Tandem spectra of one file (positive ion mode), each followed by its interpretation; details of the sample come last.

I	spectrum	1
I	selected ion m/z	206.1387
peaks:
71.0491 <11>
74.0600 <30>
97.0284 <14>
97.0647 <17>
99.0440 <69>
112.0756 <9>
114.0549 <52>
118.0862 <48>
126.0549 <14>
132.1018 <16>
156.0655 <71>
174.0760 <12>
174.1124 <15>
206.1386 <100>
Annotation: Composition C9H20NO4+; not identified further. It comes off at 1.3 min.
Fragment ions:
- 206.1386: C9H20NO4+ (precursor)
- 174.1124: C8H16NO3+ (CH4O lost)
- 132.1018: C6H14NO2+ (C3H6O2 lost)
- 126.0549: C6H8NO2+ (C3H12O2 lost)
- 118.0862: C5H12NO2+ (C4H8O2 lost)
- 112.0756: C6H10NO+ (C3H10O3 lost)
- 99.0440: C5H7O2+
- 97.0647: C6H9O+
- 97.0284: C5H5O2+
- 74.0600: C3H8NO+
- 71.0491: C4H7O+

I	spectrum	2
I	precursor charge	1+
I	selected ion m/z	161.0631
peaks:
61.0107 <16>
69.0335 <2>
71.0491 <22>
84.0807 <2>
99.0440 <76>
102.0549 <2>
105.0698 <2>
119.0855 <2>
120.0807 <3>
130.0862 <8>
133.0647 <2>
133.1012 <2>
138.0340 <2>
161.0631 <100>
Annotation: Best ion formula, uncertain: C7H13O2S+. It comes off at 1.1 min.
Fragment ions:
- 161.0631: C7H13O2S+ (precursor)
- 99.0440: C5H7O2+ (C2H6S lost)
- 71.0491: C4H7O+ (C3H6OS lost)
- 61.0107: C2H5S+

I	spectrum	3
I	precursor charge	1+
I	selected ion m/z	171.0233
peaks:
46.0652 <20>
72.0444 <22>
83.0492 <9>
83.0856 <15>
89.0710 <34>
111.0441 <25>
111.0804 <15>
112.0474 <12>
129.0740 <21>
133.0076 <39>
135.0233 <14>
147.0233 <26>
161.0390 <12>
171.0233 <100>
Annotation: Low-mass fragments fit 111.0441 C6H7O2+, 83.0492 C5H7O+, 72.0444 C3H6NO+. It comes off at 1.2 min.

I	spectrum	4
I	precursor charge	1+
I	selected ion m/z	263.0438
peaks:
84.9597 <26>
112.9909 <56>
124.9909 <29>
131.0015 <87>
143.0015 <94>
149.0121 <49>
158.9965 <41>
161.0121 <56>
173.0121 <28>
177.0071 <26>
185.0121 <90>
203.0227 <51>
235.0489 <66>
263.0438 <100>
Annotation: Reads as metal adduct ion. It comes off at 1.1 min.

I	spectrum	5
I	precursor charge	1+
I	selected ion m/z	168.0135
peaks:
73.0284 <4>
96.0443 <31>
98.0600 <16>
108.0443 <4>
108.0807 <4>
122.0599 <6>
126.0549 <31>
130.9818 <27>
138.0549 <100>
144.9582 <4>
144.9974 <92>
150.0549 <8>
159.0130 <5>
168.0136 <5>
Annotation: Reads as inorganic or metal-containing ion. This scan alone may not settle the call. It comes off at 1.0 min.

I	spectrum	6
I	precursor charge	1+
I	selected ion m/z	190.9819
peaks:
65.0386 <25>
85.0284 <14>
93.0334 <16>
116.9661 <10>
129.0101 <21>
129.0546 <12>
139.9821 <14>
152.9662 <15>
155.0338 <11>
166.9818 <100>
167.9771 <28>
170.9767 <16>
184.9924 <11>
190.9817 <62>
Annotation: Reads as metal adduct ion. It comes off at 1.2 min.

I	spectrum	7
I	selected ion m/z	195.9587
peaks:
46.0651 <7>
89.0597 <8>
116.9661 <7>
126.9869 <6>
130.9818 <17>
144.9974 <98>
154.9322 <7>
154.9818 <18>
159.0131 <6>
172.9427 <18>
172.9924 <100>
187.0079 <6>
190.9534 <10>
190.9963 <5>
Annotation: Unassigned. It comes off at 1.0 min.

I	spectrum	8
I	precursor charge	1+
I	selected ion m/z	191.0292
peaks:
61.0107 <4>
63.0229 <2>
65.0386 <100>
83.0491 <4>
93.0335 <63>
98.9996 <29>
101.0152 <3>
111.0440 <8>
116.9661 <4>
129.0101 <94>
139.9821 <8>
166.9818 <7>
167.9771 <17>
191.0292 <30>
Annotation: Low-mass fragments fit 65.0386 C5H5+. Tentative formulas, best first: C7H12O2PS+, score 0.10. It comes off at 1.3 min.

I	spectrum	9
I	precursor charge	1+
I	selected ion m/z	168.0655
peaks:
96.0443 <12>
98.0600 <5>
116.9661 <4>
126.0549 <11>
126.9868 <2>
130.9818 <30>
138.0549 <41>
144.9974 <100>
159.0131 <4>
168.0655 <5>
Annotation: Best ion formula, uncertain: C8H10NO3+. Possibly formed in the source. Some main peaks are unassigned, so the spectrum may be mixed. It comes off at 1.1 min.

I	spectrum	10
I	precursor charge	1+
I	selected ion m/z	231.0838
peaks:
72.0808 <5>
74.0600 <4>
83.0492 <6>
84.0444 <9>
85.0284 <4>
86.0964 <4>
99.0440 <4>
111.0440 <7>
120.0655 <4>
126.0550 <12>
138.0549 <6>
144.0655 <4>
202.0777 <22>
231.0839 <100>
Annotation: Low-mass fragments fit 138.0549 C7H8NO2+, 126.0550 C6H8NO2+, 120.0655 C4H10NO3+, 84.0444 C4H6NO+, 74.0600 C3H8NO+, 72.0808 C4H10N+. Commonly read as 84.0444 (glutamate or glutamine fragment), though other structures fit. It comes off at 1.3 min.

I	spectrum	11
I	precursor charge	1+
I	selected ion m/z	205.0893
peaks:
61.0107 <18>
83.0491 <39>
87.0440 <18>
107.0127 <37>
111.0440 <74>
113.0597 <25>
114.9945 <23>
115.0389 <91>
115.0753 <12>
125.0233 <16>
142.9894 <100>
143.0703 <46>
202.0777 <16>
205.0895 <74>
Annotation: Low-mass fragments fit 143.0703 C7H11O3+, 115.0753 C6H11O2+, 115.0389 C5H7O3+, 113.0597 C6H9O2+, 87.0440 C4H7O2+, 83.0491 C5H7O+. It comes off at 1.3 min.

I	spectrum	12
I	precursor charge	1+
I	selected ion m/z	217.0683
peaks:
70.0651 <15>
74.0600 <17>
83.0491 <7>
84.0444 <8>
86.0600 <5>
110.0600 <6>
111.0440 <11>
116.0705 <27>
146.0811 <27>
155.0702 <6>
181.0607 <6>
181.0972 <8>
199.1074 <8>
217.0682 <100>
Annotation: Low-mass fragments fit 110.0600 C6H8NO+, 86.0600 C4H8NO+, 84.0444 C4H6NO+, 74.0600 C3H8NO+, 70.0651 C4H8N+. Commonly read as 84.0444 (glutamate or glutamine fragment), 70.0651 (proline immonium), though other structures fit. It comes off at 1.0 min.

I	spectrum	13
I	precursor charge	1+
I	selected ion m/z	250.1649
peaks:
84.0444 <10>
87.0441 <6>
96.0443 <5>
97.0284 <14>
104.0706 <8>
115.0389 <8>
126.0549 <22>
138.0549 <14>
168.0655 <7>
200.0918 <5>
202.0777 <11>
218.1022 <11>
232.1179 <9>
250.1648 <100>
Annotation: Low-mass fragments fit 104.0706 C4H10NO2+, 87.0441 C4H7O2+. It comes off at 1.1 min.

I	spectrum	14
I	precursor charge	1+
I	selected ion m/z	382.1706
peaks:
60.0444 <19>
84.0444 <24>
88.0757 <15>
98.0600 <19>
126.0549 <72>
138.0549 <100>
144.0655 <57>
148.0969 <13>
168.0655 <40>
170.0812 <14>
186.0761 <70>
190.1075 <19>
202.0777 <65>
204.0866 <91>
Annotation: Tentatively alpha-Fucp-(1->3)-GlcpNAcOMe, COC1OC(CO)C(O)C(OC2OC(C)C(O)C(O)C2O)C1NC(C)=O or a related isomer (C15H27NO10, [M+H]+). Class: Organooxygen compounds. It comes off at 1.2 min.
Fragment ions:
- 204.0866: C8H14NO5+
- 190.1075: C8H16NO4+
- 186.0761: C8H12NO4+
- 170.0812: C8H12NO3+
- 168.0655: C8H10NO3+
- 148.0969: C6H14NO3+
- 144.0655: C6H10NO3+
- 138.0549: C7H8NO2+
- 126.0549: C6H8NO2+
- 98.0600: C5H8NO+
- 88.0757: C4H10NO+
- 84.0444: C4H6NO+
- 60.0444: C2H6NO+

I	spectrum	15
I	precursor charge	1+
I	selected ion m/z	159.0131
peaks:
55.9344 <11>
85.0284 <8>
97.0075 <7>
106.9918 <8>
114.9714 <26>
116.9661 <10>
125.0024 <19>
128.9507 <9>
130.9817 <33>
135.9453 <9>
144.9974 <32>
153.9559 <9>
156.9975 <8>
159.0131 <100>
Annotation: Reads as inorganic or metal-containing ion. This scan alone may not settle the call. It comes off at 1.0 min.

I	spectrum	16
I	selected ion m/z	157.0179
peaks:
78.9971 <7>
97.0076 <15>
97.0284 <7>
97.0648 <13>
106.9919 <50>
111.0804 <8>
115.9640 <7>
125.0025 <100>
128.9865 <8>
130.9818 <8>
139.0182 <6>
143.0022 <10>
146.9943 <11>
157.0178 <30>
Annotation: Low-mass fragments fit 97.0284 C5H5O2+. It comes off at 0.9 min.

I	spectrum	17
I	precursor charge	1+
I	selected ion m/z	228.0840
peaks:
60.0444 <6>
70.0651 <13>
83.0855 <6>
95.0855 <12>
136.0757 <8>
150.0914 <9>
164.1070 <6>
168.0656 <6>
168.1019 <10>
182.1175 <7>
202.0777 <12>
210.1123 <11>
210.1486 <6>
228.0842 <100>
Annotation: Best ion formula, uncertain: C8H15NNaO5+. This ion alone may not settle the call. It comes off at 1.3 min.
Fragment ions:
- 228.0842: C8H15NNaO5+ (precursor)
- 168.0656: C8H10NO3+ (H5NaO2 lost)
- 136.0757: C8H10NO+ (H5NaO4 lost)
- 95.0855: C7H11+
- 83.0855: C6H11+
- 70.0651: C4H8N+
- 60.0444: C2H6NO+

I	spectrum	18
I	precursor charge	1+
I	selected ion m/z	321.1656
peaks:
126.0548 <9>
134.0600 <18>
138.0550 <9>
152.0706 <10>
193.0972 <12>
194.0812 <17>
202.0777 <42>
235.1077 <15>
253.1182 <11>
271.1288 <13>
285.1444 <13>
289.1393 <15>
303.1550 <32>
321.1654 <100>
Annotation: Likely formula C13H24N2O7 ([M+H]+, ion C13H25N2O7+). It comes off at 1.2 min.
Fragment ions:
- 321.1654: C13H25N2O7+ (precursor)
- 303.1550: C13H23N2O6+ (H2O lost)
- 289.1393: C12H21N2O6+ (CH4O lost)
- 285.1444: C13H21N2O5+ (2 H2O lost)
- 271.1288: C12H19N2O5+ (CH6O2 lost)
- 253.1182: C12H17N2O4+ (CH8O3 lost)
- 235.1077: C12H15N2O3+ (CH10O4 lost)
- 194.0812: C10H12NO3+
- 193.0972: C10H13N2O2+
- 152.0706: C8H10NO2+
- 138.0550: C7H8NO2+
- 134.0600: C8H8NO+
- 126.0548: C6H8NO2+

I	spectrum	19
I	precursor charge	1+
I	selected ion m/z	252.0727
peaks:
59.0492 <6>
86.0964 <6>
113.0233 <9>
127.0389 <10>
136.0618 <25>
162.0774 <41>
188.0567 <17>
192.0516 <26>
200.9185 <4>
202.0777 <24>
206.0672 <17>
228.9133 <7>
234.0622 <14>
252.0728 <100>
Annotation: Tentatively 2-(9H-purin-6-ylamino)butanedioic acid, O=C(O)CC(Nc1ncnc2[nH]cnc12)C(=O)O or a related isomer (C9H9N5O4, [M+H]+). It comes off at 1.1 min.
Ranked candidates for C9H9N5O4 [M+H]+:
- 2-(9H-purin-6-ylamino)butanedioic acid, O=C(O)CC(Nc1ncnc2[nH]cnc12)C(=O)O 0.16
- not listed 0.84
Fragment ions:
- 252.0728: C9H10N5O4+ (precursor)
- 234.0622: C9H8N5O3+ (H2O lost)
- 206.0672: C8H8N5O2+ (CH2O2 lost)
- 192.0516: C7H6N5O2+ (C2H4O2 lost)
- 188.0567: C8H6N5O+ (CH2O2 + H2O lost)
- 162.0774: C7H8N5+ (C2H2O4 lost)
- 136.0618: C5H6N5+
- 127.0389: C6H7O3+
- 113.0233: C5H5O3+
- 59.0492: C3H7O+

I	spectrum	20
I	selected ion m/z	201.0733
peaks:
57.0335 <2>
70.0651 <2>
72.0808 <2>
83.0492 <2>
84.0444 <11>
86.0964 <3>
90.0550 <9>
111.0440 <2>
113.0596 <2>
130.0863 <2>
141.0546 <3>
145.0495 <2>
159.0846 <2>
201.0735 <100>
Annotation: Low-mass fragments fit 145.0495 C6H9O4+, 90.0550 C3H8NO2+, 84.0444 C4H6NO+, 70.0651 C4H8N+, 57.0335 C3H5O+. Commonly read as 84.0444 (glutamate or glutamine fragment), 70.0651 (proline immonium), though other structures fit. It comes off at 1.3 min.

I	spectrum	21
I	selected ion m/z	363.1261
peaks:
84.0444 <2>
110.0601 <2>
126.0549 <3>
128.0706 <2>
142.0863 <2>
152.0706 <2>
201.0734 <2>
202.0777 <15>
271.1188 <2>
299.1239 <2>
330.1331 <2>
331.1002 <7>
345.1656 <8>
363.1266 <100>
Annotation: Best ion formula, uncertain: C13H24NaO10+. This ion alone may not settle the call. It comes off at 1.2 min.

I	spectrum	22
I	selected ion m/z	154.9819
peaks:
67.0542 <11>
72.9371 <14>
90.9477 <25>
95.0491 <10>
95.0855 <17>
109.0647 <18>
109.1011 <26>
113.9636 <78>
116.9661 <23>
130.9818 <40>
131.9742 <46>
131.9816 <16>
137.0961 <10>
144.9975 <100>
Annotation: Probably not a sample metabolite as such: chromium adduct ion, CrC7H5N+. It comes off at 0.9 min.

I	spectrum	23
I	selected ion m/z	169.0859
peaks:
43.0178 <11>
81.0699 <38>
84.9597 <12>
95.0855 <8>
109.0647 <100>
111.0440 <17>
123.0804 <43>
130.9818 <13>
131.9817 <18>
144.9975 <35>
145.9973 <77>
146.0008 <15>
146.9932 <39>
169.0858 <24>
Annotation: Likely formula C9H12O3 ([M+H]+, ion C9H13O3+). It comes off at 0.9 min.
Fragment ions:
- 169.0858: C9H13O3+ (precursor)
- 111.0440: C6H7O2+ (C3H6O lost)
- 109.0647: C7H9O+ (C2H4O2 lost)
- 95.0855: C7H11+ (C2H2O3 lost)
- 81.0699: C6H9+ (C3H4O3 lost)
- 43.0178: C2H3O+

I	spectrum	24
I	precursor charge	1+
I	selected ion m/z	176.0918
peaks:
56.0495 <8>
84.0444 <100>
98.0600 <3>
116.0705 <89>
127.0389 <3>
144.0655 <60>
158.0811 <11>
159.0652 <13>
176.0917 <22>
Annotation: Tentatively dimethyl 2-aminopentanedioate, COC(=O)CCC(N)C(=O)OC (C7H13NO4, [M+H]+). It comes off at 1.2 min.
Ranked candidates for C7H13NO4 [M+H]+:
- dimethyl 2-aminopentanedioate, COC(=O)CCC(N)C(=O)OC 0.70
- not listed 0.30
Fragment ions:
- 176.0917: C7H14NO4+ (precursor)
- 159.0652: C7H11O4+ (NH3 lost)
- 158.0811: C7H12NO3+ (H2O lost)
- 144.0655: C6H10NO3+ (CH4O lost)
- 116.0705: C5H10NO2+ (C2H4O2 lost)
- 84.0444: C4H6NO+ (C3H8O3 lost)
- 56.0495: C3H6N+

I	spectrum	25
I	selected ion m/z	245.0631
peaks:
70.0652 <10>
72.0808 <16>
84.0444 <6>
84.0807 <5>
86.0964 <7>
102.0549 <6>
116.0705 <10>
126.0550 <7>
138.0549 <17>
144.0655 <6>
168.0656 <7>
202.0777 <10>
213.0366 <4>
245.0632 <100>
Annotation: Mass differences fit CH4O to 213.0366. Low-mass fragments fit 168.0656 C8H10NO3+, 138.0549 C7H8NO2+, 126.0550 C6H8NO2+, 102.0549 C4H8NO2+, 84.0444 C4H6NO+, 70.0652 C4H8N+. Commonly read as 84.0444 (glutamate or glutamine fragment), 70.0652 (proline immonium), though other structures fit. It comes off at 1.2 min.

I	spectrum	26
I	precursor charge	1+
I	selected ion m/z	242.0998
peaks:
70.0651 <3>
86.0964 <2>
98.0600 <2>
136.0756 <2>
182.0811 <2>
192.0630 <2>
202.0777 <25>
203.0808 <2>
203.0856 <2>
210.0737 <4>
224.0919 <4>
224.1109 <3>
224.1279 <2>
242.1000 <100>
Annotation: Composition C9H17NNaO5+; not identified further. This ion alone may not settle the call. It comes off at 1.3 min.

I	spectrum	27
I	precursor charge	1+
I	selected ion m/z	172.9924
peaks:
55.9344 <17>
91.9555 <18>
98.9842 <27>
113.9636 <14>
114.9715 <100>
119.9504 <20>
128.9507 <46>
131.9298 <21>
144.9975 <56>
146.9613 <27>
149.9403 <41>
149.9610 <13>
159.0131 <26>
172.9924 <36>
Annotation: Reads as inorganic or metal-containing ion. It comes off at 0.9 min.

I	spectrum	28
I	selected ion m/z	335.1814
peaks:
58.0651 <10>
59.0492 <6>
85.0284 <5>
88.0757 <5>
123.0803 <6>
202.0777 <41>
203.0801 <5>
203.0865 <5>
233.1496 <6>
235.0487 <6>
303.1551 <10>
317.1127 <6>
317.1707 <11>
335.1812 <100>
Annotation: Best ion formula, uncertain: C14H27N2O7+. This ion alone may not settle the call. It comes off at 1.5 min.
Fragment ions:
- 335.1812: C14H27N2O7+ (precursor)
- 317.1707: C14H25N2O6+ (H2O lost)
- 303.1551: C13H23N2O6+ (CH4O lost)
- 233.1496: C10H21N2O4+
- 88.0757: C4H10NO+
- 85.0284: C4H5O2+
- 59.0492: C3H7O+
- 58.0651: C3H8N+

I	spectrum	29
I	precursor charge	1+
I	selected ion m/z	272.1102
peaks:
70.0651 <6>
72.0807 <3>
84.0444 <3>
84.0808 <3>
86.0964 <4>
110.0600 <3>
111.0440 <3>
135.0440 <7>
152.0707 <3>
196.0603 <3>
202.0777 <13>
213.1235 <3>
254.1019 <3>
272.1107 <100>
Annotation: Best ion formula, uncertain: C10H19NNaO6+. This ion alone may not settle the call. It comes off at 1.1 min.
Fragment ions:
- 272.1107: C10H19NNaO6+ (precursor)
- 152.0707: C8H10NO2+
- 135.0440: C8H7O2+
- 111.0440: C6H7O2+
- 110.0600: C6H8NO+
- 86.0964: C5H12N+
- 84.0808: C5H10N+
- 84.0444: C4H6NO+
- 72.0807: C4H10N+
- 70.0651: C4H8N+

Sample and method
Source given for the study: environmental samples
Study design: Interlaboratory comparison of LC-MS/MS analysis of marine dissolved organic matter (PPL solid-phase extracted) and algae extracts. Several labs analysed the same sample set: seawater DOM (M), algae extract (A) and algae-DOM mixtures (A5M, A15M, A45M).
Method: laboratory 19
Material: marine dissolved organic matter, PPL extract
Extract: PPL solid-phase extraction
Study: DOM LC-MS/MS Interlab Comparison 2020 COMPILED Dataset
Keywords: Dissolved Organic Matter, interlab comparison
